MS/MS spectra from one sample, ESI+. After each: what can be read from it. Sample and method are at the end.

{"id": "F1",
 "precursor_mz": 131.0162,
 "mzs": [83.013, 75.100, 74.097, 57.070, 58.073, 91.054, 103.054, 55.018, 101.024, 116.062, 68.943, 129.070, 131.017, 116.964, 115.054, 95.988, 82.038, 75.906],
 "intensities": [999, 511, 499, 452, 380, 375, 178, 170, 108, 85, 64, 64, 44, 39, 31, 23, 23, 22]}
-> Ion C5H7O2S+, likely [M+H]+ of C5H6O2S; structure open. RT 597 s.

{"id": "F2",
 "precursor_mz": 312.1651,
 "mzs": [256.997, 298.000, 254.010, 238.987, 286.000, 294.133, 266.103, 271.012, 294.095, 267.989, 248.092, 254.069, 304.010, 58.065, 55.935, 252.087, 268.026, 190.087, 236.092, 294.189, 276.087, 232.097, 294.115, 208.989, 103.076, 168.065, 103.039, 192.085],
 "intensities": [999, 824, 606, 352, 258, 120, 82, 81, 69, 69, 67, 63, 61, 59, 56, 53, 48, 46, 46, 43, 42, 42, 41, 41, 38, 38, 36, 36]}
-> Tentative composition C12H26NO8+. The call may need more than this one scan. Some main peaks are unassigned, so the spectrum may be mixed. RT 592 s.

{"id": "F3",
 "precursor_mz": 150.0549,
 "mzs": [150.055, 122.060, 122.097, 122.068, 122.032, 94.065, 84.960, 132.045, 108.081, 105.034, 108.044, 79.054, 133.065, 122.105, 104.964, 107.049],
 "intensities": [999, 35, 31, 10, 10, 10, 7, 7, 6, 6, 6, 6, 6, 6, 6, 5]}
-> Ion C8H8NO2+, likely [M+H]+ of C8H7NO2; structure open. RT 604 s.

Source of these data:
Instrument: Q Exactive HF
Preparation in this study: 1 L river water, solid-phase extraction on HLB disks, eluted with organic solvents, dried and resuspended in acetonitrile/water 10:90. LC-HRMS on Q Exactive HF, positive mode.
Run details: method: LC-HRMS Q Exactive HF, positive mode; setting: river, Luxembourg monitoring; extract: solid-phase extraction (HLB disk), acetonitrile/water 10:90; material: river surface water
Project: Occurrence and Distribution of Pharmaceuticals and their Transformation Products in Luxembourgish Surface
